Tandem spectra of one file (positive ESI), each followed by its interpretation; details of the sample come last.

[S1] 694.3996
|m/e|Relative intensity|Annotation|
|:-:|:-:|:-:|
|67.0549|100|C5H7+|
|439.2684|78|C24H39O7+|
|109.1013|75|C8H13+|
|465.2841|67||
|447.2734|56||
|497.3099|55|C27H45O8+|
|81.0340|52|C5H5O+|
|91.0546|46|C7H7+|
|81.0704|43|C6H9+|
|93.0702|39|C7H9+|
Result: A weak lead: MGDG 24:3;O4, C33H56O14, [M+NH4]+. (p = 0.56). Energy setting: 27.5.

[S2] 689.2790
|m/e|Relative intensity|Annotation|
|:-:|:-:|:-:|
|327.0491|100|C17H11O7+|
|509.2162|79|C29H33O8+|
|153.0179|18|C7H5O4+|
|281.0438|17|C16H9O5+|
|298.0463|12||
|311.0544|11|C17H11O6+|
|299.0542|11|C16H11O6+|
|57.0706|10|C4H9+|
|527.2312|9||
|253.0488|8||
Result: Ion C35H45O14+, likely [M+H]+ of C35H44O14; structure open. (p = 0.76). Energy setting: 27.5.

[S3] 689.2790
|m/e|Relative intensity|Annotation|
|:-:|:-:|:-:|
|327.0492|100|C17H11O7+|
|509.2160|73|C29H33O8+|
|153.0179|19|C7H5O4+|
|281.0439|17|C16H9O5+|
|298.0466|11|C16H10O6+•|
|299.0540|10||
|57.0706|10|C4H9+|
|527.2227|9||
|311.0544|9|C17H11O6+|
|137.0232|7|C7H5O3+|
Result: Ion C35H45O14+, likely [M+H]+ of C35H44O14; structure open. (p = 0.76). Energy setting: 27.5.

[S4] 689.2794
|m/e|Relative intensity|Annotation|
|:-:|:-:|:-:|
|509.2164|100|C29H33O8+|
|327.0494|72|C17H11O7+|
|153.0181|57|C7H5O4+|
|311.0543|23|C17H11O6+|
|481.2210|14|C28H33O7+|
|189.0543|10|C11H9O3+|
|491.2066|9|C29H31O7+|
|510.2197|8||
|281.0443|7|C16H9O5+|
|299.0542|7|C16H11O6+|
Result: Ion C35H45O14+, likely [M+H]+ of C35H44O14; structure open. (p = 0.76). Energy setting: 27.5.

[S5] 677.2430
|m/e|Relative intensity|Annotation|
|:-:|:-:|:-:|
|343.0443|100|C17H11O8+|
|497.1801|50|C27H29O9+|
|515.1906|26|C27H31O10+|
|153.0181|12|C7H5O4+|
|297.0390|12|C16H9O6+|
|315.0496|8|C16H11O7+|
|479.1694|7|C27H27O8+|
|71.0862|7|C5H11+|
|81.0705|7|C6H9+|
|361.0549|6|C17H13O9+|
Result: Ion C33H41O15+, likely [M+H]+ of C33H40O15; structure open. (p = 0.85). Energy setting: 27.5.

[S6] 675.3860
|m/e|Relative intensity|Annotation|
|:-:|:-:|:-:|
|503.3725|100|C31H51O5+|
|81.0341|35|C5H5O+|
|98.9845|26|H4O4P+|
|83.0861|23|C6H11+|
|69.0706|20|C5H9+|
|267.1591|20|C15H23O4+|
|311.2577|19|C19H35O3+|
|55.0550|18|C4H7+|
|193.1223|14|C12H17O2+|
|163.1116|12|C11H15O+|
Result: Best ion formula, uncertain: C34H60O11P+. Energy setting: 27.5.

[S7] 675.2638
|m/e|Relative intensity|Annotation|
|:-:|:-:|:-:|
|513.2114|100|C28H33O9+|
|495.2007|49|C28H31O8+|
|313.0338|37|C16H9O7+|
|355.0443|18|C18H11O8+|
|153.0180|17|C7H5O4+|
|327.0493|13|C17H11O7+|
|467.2064|8|C27H31O7+|
|329.0281|8||
|303.0493|6|C15H11O7+|
|81.0705|5|C6H9+|
Result: Ion C34H43O14+, likely [M+H]+ of C34H42O14; structure open. (p = 0.81). Energy setting: 27.5.

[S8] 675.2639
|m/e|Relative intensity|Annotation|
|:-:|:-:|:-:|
|327.0493|100|C17H11O7+|
|495.2007|73|C28H31O8+|
|153.0180|20|C7H5O4+|
|281.0440|16|C16H9O5+|
|513.2114|12|C28H33O9+|
|299.0541|11||
|478.2879|9||
|298.0471|9||
|95.0859|8|C7H11+|
|311.0540|8||
Result: Ion C34H43O14+, likely [M+H]+ of C34H42O14; structure open. (p = 0.72). Energy setting: 27.5.

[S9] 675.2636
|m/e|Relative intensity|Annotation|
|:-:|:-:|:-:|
|513.2114|100|C28H33O9+|
|315.0493|77|C16H11O7+|
|151.0388|63|C8H7O3+|
|495.2006|59|C28H31O8+|
|341.0650|52|C18H13O7+|
|313.0701|29|C17H13O6+|
|287.0545|17|C15H11O6+|
|316.0563|16||
|326.0416|15|C17H10O7+•|
|347.1481|15|C19H23O6+|
Result: Ion C34H43O14+, likely [M+H]+ of C34H42O14; structure open. (p = 0.86). Energy setting: 27.5.

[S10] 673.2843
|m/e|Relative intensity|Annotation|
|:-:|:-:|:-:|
|327.0493|100|C17H11O7+|
|509.2162|84|C29H33O8+|
|71.0498|29|C4H7O+|
|85.0289|28|C4H5O2+|
|527.2274|19|C29H35O9+|
|281.0441|15|C16H9O5+|
|153.0180|15|C7H5O4+|
|369.0601|11|C19H13O8+|
|57.0707|10|C4H9+|
|299.0541|9||
Result: Ion C35H45O13+, likely [M+H]+ of C35H44O13; structure open. (p = 0.87). Energy setting: 27.5.

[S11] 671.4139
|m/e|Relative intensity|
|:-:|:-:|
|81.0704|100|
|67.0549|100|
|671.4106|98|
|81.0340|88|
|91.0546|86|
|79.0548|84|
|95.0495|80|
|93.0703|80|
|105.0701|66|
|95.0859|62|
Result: Ranked ion formulas (unconfirmed): C39H59O9+ (91% of fragment height); C37H60NaO9+ (96% of fragment height). Top candidate: [M+H]+ of C39H58O9. If C39H59O9+: fragment formulas: 105.0701 C8H9+, 95.0859 C7H11+, 95.0495 C6H7O+, 93.0703 C7H9+, 91.0546 C7H7+, 81.0704 C6H9+, 81.0340 C5H5O+, 79.0548 C6H7+, 67.0549 C5H7+. Energy setting: 27.5.

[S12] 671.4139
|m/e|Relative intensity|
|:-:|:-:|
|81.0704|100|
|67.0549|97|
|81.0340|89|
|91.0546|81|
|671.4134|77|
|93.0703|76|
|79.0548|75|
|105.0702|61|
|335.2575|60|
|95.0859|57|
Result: Ranked ion formulas (unconfirmed): C39H59O9+ (96% of fragment height). Top candidate: [M+H]+ of C39H58O9. If C39H59O9+: main product ions: 335.2575 C21H35O3+, 105.0702 C8H9+, 95.0859 C7H11+, 93.0703 C7H9+, 91.0546 C7H7+, 81.0704 C6H9+, 81.0340 C5H5O+, 79.0548 C6H7+, 67.0549 C5H7+. Energy setting: 27.5.

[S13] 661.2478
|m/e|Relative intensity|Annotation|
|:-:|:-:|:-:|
|327.0493|100|C17H11O7+|
|481.1849|97|C27H29O8+|
|281.0439|40|C16H9O5+|
|311.0544|37|C17H11O6+|
|153.0180|34|C7H5O4+|
|453.1900|14|C26H29O7+|
|309.0390|13|C17H9O6+|
|345.0596|12|C17H13O8+|
|253.0495|11|C15H9O4+|
|299.0547|8|C16H11O6+|
Result: Ion C33H41O14+, likely [M+H]+ of C33H40O14; structure open. (p = 0.82). Energy setting: 27.5.

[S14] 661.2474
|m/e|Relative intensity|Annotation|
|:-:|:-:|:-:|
|327.0493|100|C17H11O7+|
|481.1851|78|C27H29O8+|
|153.0180|19|C7H5O4+|
|281.0439|18|C16H9O5+|
|499.1960|11|C27H31O9+|
|298.0466|10|C16H10O6+•|
|299.0547|10|C16H11O6+|
|311.0545|9|C17H11O6+|
|253.0491|8|C15H9O4+|
|345.0599|6|C17H13O8+|
Result: Ion C33H41O14+, likely [M+H]+ of C33H40O14; structure open. (p = 0.82). Energy setting: 27.5.

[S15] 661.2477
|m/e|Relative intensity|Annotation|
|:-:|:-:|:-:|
|327.0494|100|C17H11O7+|
|481.1852|73|C27H29O8+|
|153.0180|18|C7H5O4+|
|281.0440|18|C16H9O5+|
|499.1960|11|C27H31O9+|
|298.0465|11|C16H10O6+•|
|299.0547|9|C16H11O6+|
|311.0552|8|C17H11O6+|
|71.0862|7|C5H11+|
|453.1900|7|C26H29O7+|
Result: Ion C33H41O14+, likely [M+H]+ of C33H40O14; structure open. (p = 0.82). Energy setting: 27.5.

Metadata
Species named by the depositors: Houttuynia cordata
Acquired on: Q Exactive
Study: Reference metabolome of Houttuynia cordata, several tissues, redundant spectra removed
